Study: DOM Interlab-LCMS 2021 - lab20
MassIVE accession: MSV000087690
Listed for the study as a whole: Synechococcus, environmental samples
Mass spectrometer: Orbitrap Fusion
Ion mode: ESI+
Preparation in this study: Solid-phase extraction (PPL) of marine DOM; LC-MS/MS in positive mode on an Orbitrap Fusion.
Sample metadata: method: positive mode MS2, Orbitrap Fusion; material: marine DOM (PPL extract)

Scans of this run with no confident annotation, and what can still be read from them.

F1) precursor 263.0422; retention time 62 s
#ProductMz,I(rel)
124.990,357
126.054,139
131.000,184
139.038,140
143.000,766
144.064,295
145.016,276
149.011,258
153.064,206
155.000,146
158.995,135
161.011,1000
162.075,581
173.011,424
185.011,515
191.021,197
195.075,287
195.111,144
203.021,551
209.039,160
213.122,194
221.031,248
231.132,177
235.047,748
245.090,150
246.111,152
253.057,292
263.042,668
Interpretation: Precursor loses CO to 235.047, C2H2O to 221.031, C2H4O2 to 203.021, C5H8O4 to 131.000. Fragments with one fitting formula: 162.075 C6H12NO4+, 153.064 C7H9N2O2+, 144.064 C6H10NO3+, 139.038 C7H7O3+, 126.054 C6H8NO2+.

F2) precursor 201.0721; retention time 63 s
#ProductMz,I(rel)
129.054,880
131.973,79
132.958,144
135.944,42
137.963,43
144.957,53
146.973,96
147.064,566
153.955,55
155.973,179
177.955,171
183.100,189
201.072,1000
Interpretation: Ion formula probably C7H14NaO5+. The call may need more than this one scan.
Peak assignments: 201.072 C7H14NaO5+ precursor; 147.064 C6H11O4+; 129.054 C6H9O3+

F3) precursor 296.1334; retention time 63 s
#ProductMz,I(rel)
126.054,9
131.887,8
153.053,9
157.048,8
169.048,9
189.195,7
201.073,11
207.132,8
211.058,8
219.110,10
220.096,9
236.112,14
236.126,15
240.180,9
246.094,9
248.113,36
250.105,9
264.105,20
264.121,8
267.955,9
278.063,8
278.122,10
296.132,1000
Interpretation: Precursor loses H2O to 278.122, C2H4O2 to 236.112.

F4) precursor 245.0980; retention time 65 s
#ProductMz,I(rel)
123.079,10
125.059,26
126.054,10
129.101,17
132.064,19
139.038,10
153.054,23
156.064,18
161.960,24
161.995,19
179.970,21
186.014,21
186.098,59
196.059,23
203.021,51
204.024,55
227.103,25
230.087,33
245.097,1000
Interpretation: Fragments with one fitting formula: 126.054 C6H8NO2+.

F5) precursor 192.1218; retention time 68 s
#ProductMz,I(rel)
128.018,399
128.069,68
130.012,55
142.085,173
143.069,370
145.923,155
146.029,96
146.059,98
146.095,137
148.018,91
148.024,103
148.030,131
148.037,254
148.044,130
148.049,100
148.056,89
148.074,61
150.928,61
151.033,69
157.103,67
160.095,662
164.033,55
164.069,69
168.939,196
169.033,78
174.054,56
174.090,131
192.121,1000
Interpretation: Ion formula probably C8H18NO4+. The call may need more than this one scan.

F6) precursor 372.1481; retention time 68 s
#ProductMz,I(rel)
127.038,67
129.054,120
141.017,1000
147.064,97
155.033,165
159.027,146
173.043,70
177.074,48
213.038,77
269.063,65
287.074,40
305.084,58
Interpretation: Fragments with one fitting formula: 159.027 C6H7O5+, 155.033 C7H7O4+, 147.064 C6H11O4+, 141.017 C6H5O4+, 129.054 C6H9O3+, 127.038 C6H7O3+.

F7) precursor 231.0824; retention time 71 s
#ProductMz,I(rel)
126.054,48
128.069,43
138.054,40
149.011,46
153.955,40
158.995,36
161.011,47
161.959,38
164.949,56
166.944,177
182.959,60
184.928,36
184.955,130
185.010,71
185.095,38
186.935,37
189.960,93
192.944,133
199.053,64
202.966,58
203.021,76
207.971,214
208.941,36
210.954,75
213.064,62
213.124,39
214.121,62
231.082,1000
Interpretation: Ion formula probably C8H16NaO6+. The call may need more than this one scan.

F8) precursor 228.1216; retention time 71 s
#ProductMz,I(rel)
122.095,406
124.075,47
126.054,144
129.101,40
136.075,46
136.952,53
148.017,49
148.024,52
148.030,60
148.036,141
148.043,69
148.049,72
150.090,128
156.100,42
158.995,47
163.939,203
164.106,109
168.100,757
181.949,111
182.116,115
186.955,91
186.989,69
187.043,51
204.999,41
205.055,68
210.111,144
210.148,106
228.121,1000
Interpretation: Ion formula probably C11H18NO4+. The call may need more than this one scan.
Peak assignments: 228.121 C11H18NO4+ precursor; 210.111 C11H16NO3+; 182.116 C10H16NO2+; 168.100 C9H14NO2+; 164.106 C10H14NO+; 156.100 C8H14NO2+; 150.090 C9H12NO+; 136.075 C8H10NO+; 126.054 C6H8NO2+; 124.075 C7H10NO+; 122.095 C8H12N+

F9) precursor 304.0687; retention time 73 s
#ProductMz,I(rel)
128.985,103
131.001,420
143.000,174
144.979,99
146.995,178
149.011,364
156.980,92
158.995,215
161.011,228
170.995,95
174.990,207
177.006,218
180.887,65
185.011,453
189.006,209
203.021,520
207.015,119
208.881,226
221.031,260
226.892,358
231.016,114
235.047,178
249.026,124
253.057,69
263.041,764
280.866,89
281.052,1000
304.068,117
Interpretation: Reads as metal adduct ion.

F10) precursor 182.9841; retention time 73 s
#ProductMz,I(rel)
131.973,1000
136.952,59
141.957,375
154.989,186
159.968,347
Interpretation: Reads as inorganic or metal-containing ion.

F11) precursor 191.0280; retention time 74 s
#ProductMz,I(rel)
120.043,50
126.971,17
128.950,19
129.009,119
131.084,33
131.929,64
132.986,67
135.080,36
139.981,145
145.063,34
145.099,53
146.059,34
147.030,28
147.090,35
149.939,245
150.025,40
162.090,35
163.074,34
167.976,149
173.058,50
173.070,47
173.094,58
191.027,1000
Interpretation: Reads as calcium adduct ion (CaC5H13NO2S+).

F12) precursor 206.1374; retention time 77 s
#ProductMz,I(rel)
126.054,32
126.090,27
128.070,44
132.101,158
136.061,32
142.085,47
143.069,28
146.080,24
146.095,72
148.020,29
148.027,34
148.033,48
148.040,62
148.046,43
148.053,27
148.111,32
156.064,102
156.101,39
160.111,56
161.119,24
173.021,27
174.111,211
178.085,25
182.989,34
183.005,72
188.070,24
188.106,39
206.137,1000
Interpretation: Ion C9H20NO4+, likely [M+H]+ of C9H19NO4; structure open.

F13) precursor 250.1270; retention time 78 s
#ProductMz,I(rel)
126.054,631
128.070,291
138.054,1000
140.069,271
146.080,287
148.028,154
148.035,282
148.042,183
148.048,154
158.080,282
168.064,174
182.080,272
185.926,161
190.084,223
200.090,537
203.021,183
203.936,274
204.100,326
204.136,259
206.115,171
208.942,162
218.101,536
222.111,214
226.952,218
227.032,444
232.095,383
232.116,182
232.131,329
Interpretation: Ion C10H20NO6+, likely [M+H]+ of C10H19NO6; structure open. Likely class: Organooxygen compounds.
Peak assignments: 232.116 C10H18NO5+; 218.101 C9H16NO5+; 200.090 C9H14NO4+; 182.080 C9H12NO3+; 168.064 C8H10NO3+; 158.080 C7H12NO3+; 146.080 C6H12NO3+; 140.069 C7H10NO2+; 138.054 C7H8NO2+; 128.070 C6H10NO2+; 126.054 C6H8NO2+

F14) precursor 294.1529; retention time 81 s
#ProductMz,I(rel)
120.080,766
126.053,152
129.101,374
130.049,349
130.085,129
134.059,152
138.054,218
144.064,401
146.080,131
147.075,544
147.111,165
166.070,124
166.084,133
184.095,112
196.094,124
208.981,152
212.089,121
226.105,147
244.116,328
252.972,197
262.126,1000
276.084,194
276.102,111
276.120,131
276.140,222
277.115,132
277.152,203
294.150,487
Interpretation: Ion C12H24NO7+, likely [M+H]+ of C12H23NO7; structure open.
Peak assignments: 294.150 C12H24NO7+ precursor; 262.126 C11H20NO6+; 244.116 C11H18NO5+; 196.094 C10H14NO3+; 184.095 C9H14NO3+; 166.084 C9H12NO2+; 166.070 C5H12NO5+; 146.080 C6H12NO3+; 144.064 C6H10NO3+; 138.054 C7H8NO2+; 134.059 C8H8NO+; 130.085 C6H12NO2+; 130.049 C5H8NO3+; 126.053 C6H8NO2+; 120.080 C8H10N+

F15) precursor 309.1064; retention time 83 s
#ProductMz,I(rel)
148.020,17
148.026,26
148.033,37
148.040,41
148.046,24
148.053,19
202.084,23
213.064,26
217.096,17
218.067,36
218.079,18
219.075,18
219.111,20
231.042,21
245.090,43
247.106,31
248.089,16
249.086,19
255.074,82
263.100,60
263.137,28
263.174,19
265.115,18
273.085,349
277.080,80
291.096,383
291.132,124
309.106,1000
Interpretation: Ion C14H17N2O6+, likely [M+H]+ of C14H16N2O6; structure open.
Peak assignments: 309.106 C14H17N2O6+ precursor; 291.096 C14H15N2O5+; 277.080 C13H13N2O5+; 273.085 C14H13N2O4+; 265.115 C13H17N2O4+; 263.100 C13H15N2O4+; 255.074 C14H11N2O3+; 249.086 C12H13N2O4+; 248.089 C13H14NO4+; 247.106 C13H15N2O3+; 245.090 C13H13N2O3+; 219.111 C12H15N2O2+; 219.075 C11H11N2O3+; 218.079 C12H12NO3+; 217.096 C12H13N2O2+; 213.064 C12H9N2O2+; 202.084 C12H12NO2+

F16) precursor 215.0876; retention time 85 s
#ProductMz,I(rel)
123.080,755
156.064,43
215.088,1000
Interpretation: Fragments with one fitting formula: 156.064 C7H10NO3+. Candidate ion formulas, none certain: C8H16NaO5+ 0.12.

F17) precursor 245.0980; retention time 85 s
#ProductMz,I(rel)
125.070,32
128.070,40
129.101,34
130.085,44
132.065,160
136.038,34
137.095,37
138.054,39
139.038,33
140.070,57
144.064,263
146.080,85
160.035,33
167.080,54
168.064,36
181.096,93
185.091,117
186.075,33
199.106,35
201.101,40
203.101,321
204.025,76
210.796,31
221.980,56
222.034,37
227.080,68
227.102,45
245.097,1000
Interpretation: Fragments with one fitting formula: 168.064 C8H10NO3+, 167.080 C8H11N2O2+, 140.070 C7H10NO2+, 138.054 C7H8NO2+, 129.101 C6H13N2O+, 128.070 C6H10NO2+, 125.070 C6H9N2O+.

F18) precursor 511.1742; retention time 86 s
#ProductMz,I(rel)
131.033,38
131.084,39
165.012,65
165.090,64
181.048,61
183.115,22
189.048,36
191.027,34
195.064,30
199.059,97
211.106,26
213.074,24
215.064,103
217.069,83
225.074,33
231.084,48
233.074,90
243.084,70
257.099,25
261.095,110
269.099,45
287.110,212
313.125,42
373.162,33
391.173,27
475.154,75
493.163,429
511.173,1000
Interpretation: Precursor loses H2O to 493.163. Fragments with one fitting formula: 165.090 C10H13O2+, 131.084 C10H11+, 131.033 C5H7O4+.

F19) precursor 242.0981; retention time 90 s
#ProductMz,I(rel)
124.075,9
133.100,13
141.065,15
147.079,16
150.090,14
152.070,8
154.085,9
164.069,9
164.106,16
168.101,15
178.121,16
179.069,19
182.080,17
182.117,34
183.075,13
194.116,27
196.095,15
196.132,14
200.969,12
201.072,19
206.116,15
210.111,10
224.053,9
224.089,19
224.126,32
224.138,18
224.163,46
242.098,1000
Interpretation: Ion formula C9H17NNaO5+; adduct and structure open. Another ion of the same compound would help confirm this.
